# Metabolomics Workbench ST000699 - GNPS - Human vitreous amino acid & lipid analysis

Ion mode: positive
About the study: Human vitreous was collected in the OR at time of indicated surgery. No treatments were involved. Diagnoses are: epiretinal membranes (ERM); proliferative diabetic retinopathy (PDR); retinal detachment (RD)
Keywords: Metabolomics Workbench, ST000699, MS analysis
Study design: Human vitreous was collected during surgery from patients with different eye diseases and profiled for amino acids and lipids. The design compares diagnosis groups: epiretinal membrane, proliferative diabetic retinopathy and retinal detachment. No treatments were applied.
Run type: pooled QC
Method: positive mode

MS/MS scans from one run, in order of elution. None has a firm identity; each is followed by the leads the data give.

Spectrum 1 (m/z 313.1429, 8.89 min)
149.0229 : 100 = C8H5O3+ loss of C11H16O; 91.0540 : 53 = C7H7+; 313.1403 : 46 = C19H21O4+ (precursor); 205.0869 : 36 = C12H13O3+ loss of C7H8O; 271.9414 : 10
Annotation: [M+H]+ of C19H20O4; probably Benzyl butyl phthalate, CCCCOC(=O)c1ccccc1C(=O)OCc1ccccc1 or a near isomer. Class: Benzene and substituted derivatives.
Possible structures for C19H20O4 [M+H]+ (probability): Benzyl butyl phthalate, CCCCOC(=O)c1ccccc1C(=O)OCc1ccccc1 0.45; not listed 0.55

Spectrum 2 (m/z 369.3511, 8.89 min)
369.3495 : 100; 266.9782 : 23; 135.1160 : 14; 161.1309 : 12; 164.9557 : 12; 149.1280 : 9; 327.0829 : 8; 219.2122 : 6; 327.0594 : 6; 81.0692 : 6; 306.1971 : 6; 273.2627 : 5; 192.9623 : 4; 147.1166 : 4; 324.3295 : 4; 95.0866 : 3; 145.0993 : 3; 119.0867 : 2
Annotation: Tentative composition C27H45+. This scan alone may not settle the call.

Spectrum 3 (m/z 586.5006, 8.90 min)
586.5090 : 100 = C34H68NO6+ (precursor); 88.1131 : 74; 569.4204 : 17; 313.2684 : 13; 327.2529 : 9 = C19H35O4+; 383.3234 : 8; 195.1515 : 7; 59.0626 : 6; 425.3532 : 5; 89.0607 : 2
Annotation: Tentative composition C34H68NO6+. Class: Glycerolipids.

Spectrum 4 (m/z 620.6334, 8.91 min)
620.6342 : 100 = C41H82NO2+ (precursor); 602.6183 : 39; 354.3753 : 22 = C23H48NO+; 266.2863 : 20 = C18H36N+; 230.2478 : 19 = C14H32NO+; 602.6469 : 13; 533.3513 : 8; 525.2035 : 3; 284.2845 : 2; 97.1020 : 1
Annotation: Composition C41H82NO2+; not identified further. Class: Sphingolipids. This scan alone may not settle the call.
Possible structures for C41H81NO2 [M+H]+ (probability): CCCCCCCCCCCCCC=CC(O)C(C)NC(=O)CCCCCCCCCCCCCCCCCCCCCC (in silico) 0.19; not listed 0.81

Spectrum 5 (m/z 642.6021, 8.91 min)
607.5652 : 100 = C39H75O4+ loss of H2O + NH3; 341.3047 : 19 = C21H41O3+; 642.6038 : 12 = C39H80NO5+ (precursor); 625.5711 : 3
Annotation: Tentative composition C39H80NO5+.

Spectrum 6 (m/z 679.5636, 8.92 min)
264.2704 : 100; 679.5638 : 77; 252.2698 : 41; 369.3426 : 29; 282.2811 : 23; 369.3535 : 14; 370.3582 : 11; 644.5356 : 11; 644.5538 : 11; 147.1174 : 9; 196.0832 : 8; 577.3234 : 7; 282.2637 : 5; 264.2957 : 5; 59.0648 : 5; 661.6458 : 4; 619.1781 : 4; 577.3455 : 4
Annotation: Tentative composition C45H75O4+. This scan alone may not settle the call.

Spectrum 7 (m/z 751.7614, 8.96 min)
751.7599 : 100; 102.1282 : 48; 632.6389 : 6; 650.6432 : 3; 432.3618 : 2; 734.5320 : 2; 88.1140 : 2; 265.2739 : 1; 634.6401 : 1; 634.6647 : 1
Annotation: Fragments with one fitting formula: 102.1282 C6H16N+. Tentative formulas, best first: C48H99N2O3+ (score 0.13, explains 56%). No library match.

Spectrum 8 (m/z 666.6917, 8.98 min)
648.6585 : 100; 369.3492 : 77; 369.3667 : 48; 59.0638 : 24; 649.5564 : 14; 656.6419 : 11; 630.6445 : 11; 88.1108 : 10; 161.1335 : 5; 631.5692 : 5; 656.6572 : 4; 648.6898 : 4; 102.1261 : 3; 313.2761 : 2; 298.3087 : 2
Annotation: Likely inorganic or metal-containing ion. This scan alone may not settle the call.

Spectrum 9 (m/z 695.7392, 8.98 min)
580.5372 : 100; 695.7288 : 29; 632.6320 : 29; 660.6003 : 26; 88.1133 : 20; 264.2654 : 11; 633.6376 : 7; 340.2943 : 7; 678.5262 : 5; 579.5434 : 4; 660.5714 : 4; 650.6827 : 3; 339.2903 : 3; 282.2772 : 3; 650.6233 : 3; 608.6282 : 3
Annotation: Likely inorganic or metal-containing ion.

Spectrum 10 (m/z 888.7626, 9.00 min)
853.7253 : 100 = C55H97O6+ loss of H2O + NH3; 888.7643 : 48 = C55H102NO7+ (precursor); 575.5032 : 11 = C37H67O4+; 571.4732 : 8 = C37H63O4+; 597.4863 : 8; 599.5049 : 7 = C39H67O4+; 573.4862 : 5 = C37H65O4+; 261.2216 : 3; 835.7092 : 3; 870.7526 : 2; 853.8076 : 2
Annotation: C55H102NO7+; most likely C55H98O7 as [M+NH4]+. No structure assigned. Class: Glycerolipids.

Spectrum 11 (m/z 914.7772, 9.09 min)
879.7408 : 100 = C57H99O6+ loss of H2O + NH3; 914.7739 : 38 = C57H104NO7+ (precursor); 597.4853 : 13 = C39H65O4+; 599.5003 : 8 = C39H67O4+; 601.5159 : 7 = C39H69O4+; 861.7249 : 3
Annotation: Tentative composition C57H104NO7+.

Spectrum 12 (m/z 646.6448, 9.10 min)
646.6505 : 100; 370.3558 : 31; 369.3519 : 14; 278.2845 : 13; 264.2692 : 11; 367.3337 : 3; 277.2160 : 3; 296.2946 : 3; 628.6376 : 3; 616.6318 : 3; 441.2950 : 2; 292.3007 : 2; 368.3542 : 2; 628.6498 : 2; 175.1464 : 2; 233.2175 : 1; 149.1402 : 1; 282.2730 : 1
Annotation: Composition C43H84NO2+; not identified further.

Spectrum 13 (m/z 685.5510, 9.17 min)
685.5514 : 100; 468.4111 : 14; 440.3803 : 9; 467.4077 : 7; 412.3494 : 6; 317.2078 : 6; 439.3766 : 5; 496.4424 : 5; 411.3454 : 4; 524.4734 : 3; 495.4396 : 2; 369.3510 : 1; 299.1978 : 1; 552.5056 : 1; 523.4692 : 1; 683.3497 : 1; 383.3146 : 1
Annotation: Composition C45H74NaO3+; not identified further. Another ion of the same compound would help confirm this.

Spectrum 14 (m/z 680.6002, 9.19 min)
369.3515 : 100 = C27H45+; 663.4534 : 48; 645.5582 : 36 = C45H73O2+ loss of H2O + NH3; 607.3889 : 15; 367.3351 : 14 = C27H43+; 495.2654 : 9; 551.3248 : 8; 439.2050 : 3; 277.2162 : 3; 365.3146 : 2; 161.1314 : 2; 259.2372 : 2; 135.1168 : 2
Annotation: C45H78NO3+; most likely C45H74O3 as [M+NH4]+. No structure assigned. Class: Steroids and steroid derivatives.

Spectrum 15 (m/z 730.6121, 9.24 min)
369.3512 : 100 = C27H45+; 695.5745 : 19 = C49H75O2+ loss of H2O + NH3; 730.6134 : 14 = C49H80NO3+ (precursor); 327.2323 : 5 = C22H31O2+; 161.1328 : 3; 367.3332 : 2; 147.1160 : 2
Annotation: Likely the lipid CE 22:6;O (C49H76O3, [M+NH4]+).

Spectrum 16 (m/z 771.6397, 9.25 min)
771.6345 : 100 = C51H83N2O3+ (precursor); 711.5592 : 64 = C48H73NO3+•; 640.6235 : 34; 431.2849 : 28 = C29H37NO2+•; 753.5682 : 21; 352.2185 : 18 = C27H28+•; 360.3468 : 12 = C21H46NO3+; 59.0635 : 12; 370.2277 : 9; 706.4649 : 7; 729.5712 : 6; 729.5502 : 5; 412.2623 : 4 = C29H34NO+; 114.0904 : 4 = C6H12NO+; 689.5817 : 4 = C49H73N2+ loss of C2H10O3; 449.2965 : 3; 689.5549 : 3; 491.3114 : 3
Annotation: Tentative composition C51H83N2O3+. Another ion of the same compound would help confirm this.

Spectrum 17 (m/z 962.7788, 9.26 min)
962.7672 : 100; 927.7411 : 44; 601.5183 : 23; 625.5157 : 6; 645.4861 : 3 = C41H66NaO4+; 623.5061 : 3; 599.5091 : 3; 647.4878 : 2; 339.2873 : 2; 309.2185 : 2 = C20H30NaO+; 945.7347 : 2; 627.5219 : 2; 623.4836 : 1; 649.5095 : 1; 267.2131 : 1; 902.5991 : 1; 617.5203 : 1; 663.4908 : 1
Annotation: Tentative composition C59H105NNaO7+. Another ion of the same compound would help confirm this.

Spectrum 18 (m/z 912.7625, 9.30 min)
912.7631 : 100 = C57H102NO7+ (precursor); 895.7325 : 60; 877.7253 : 36 = C57H97O6+ loss of H2O + NH3; 615.4946 : 29 = C39H67O5+; 613.4808 : 29 = C39H65O5+; 601.5172 : 18 = C39H69O4+; 575.5033 : 13 = C37H67O4+; 599.5038 : 9 = C39H67O4+; 551.5017 : 7 = C35H67O4+; 577.5170 : 7 = C37H69O4+; 591.4963 : 6 = C37H67O5+; 621.4902 : 6; 597.4904 : 5 = C39H65O4+; 639.4948 : 4 = C41H67O5+; 277.2170 : 4 = C18H29O2+; 603.5317 : 3 = C39H71O4+; 549.4785 : 3; 595.4738 : 2 = C39H63O4+
Annotation: Composition C57H102NO7+; not identified further. Class: Glycerolipids.

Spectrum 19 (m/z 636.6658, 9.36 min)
636.6631 : 100 = C42H86NO2+ (precursor); 618.6542 : 27 = C42H84NO+ loss of H2O; 268.3003 : 20 = C18H38N+; 368.3885 : 8 = C24H50NO+; 286.3113 : 4 = C18H40NO+; 619.6347 : 1; 601.5140 : 1; 562.6033 : 1
Annotation: Tentatively N-[(2S,3R)-3-hydroxyoctadecan-2-yl]tetracosanamide, CCCCCCCCCCCCCCCCCCCCCCCC(=O)NC(C)C(O)CCCCCCCCCCCCCCC or a related isomer (C42H85NO2, [M+H]+).
Possible structures for C42H85NO2 [M+H]+ (probability): N-[(2S,3R)-3-hydroxyoctadecan-2-yl]tetracosanamide, CCCCCCCCCCCCCCCCCCCCCCCC(=O)NC(C)C(O)CCCCCCCCCCCCCCC 0.53; N-(1-hydroxyoctadecan-2-yl)tetracosanamide, CCCCCCCCCCCCCCCCCCCCCCCC(=O)NC(CO)CCCCCCCCCCCCCCCC 0.05; not listed 0.42

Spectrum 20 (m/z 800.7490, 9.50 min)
782.7372 : 100 = C52H96NO3+ loss of H2O; 800.7406 : 35 = C52H98NO4+ (precursor); 718.5943 : 21; 264.2688 : 19 = C18H34N+; 502.4950 : 19; 520.5095 : 11 = C34H66NO2+; 392.2855 : 9; 599.5051 : 8; 479.4133 : 6 = C30H55O4+; 518.4922 : 6 = C34H64NO2+; 505.4191 : 5; 783.6427 : 5; 391.2826 : 4 = C24H39O4+; 393.2895 : 4; 717.6019 : 4; 783.6731 : 3; 481.4274 : 3; 149.0208 : 3
Annotation: C52H98NO4+; most likely C52H97NO4 as [M+H]+. No structure assigned.
Possible structures for C52H97NO4 [M+H]+ (probability): CCCCCC=CCC=CCCCCCCCC(=O)OCC(NC(=O)CCCCCCCCCCCCCCC)C(O)C=CCCCCCCCCCCCCC (in silico) 0.18; not listed 0.82

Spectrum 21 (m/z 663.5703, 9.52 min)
369.3512 : 100 = C27H45+; 663.5698 : 39 = C45H75O3+ (precursor); 295.2268 : 30 = C18H31O3+; 277.2157 : 14 = C18H29O2+; 161.1331 : 3; 147.1169 : 3; 179.1426 : 2
Annotation: C45H75O3+; most likely C45H74O3 as [M+H]+. No structure assigned. Class: Steroids and steroid derivatives.
Possible structures for C45H74O3 [M+H]+ (probability): CCCCCc1oc(CCCCCCC(=O)OC2CCC3(C)C(=CCC4C3CCC3(C)C(C(C)CCCC(C)C)CCC43)C2)c(C)c1C 0.14; not listed 0.86

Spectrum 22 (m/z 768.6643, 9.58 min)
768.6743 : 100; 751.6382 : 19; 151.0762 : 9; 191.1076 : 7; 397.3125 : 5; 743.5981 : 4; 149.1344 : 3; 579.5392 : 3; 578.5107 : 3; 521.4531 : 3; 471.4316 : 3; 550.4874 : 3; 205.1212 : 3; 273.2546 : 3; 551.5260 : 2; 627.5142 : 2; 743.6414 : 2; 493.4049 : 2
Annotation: Mass differences fit NH3 to 751.6382. No formula scored well. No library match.

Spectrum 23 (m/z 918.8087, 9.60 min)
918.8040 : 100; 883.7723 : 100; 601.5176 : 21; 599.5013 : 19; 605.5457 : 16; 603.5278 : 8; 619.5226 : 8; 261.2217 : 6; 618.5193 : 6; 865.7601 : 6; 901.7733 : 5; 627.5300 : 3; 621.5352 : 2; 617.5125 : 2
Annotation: Mass differences fit H2O + NH3 to 883.7723. No formula scored well. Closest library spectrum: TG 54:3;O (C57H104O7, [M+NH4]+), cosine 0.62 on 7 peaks; too weak to name it. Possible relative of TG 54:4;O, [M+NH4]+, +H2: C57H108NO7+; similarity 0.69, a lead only.

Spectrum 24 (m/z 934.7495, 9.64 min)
934.7496 : 100 = C59H100NO7+ (precursor); 623.5027 : 33 = C41H67O4+; 917.7126 : 11; 625.5143 : 10; 647.5014 : 3 = C43H67O4+; 544.4540 : 2; 899.7606 : 2; 599.5058 : 2 = C39H67O4+; 874.5886 : 2; 917.7723 : 2; 898.7316 : 2 = C59H96NO5+ loss of 2 H2O; 589.4827 : 2 = C37H65O5+; 615.4853 : 2; 874.6981 : 2 = C56H92NO6+ loss of C3H8O; 899.7024 : 2; 661.4712 : 1; 873.6184 : 1; 313.2679 : 1
Annotation: Tentative composition C59H100NO7+.

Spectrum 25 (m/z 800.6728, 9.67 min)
800.6725 : 100 = C48H91NNaO6+ (precursor); 577.5165 : 61; 527.4056 : 25 = C32H56NaO4+; 501.3928 : 13 = C30H54NaO4+; 795.6420 : 4; 161.1310 : 3; 795.6634 : 2; 392.2832 : 1; 577.3945 : 1
Annotation: Tentative composition C48H91NNaO6+. Another ion of the same compound would help confirm this.
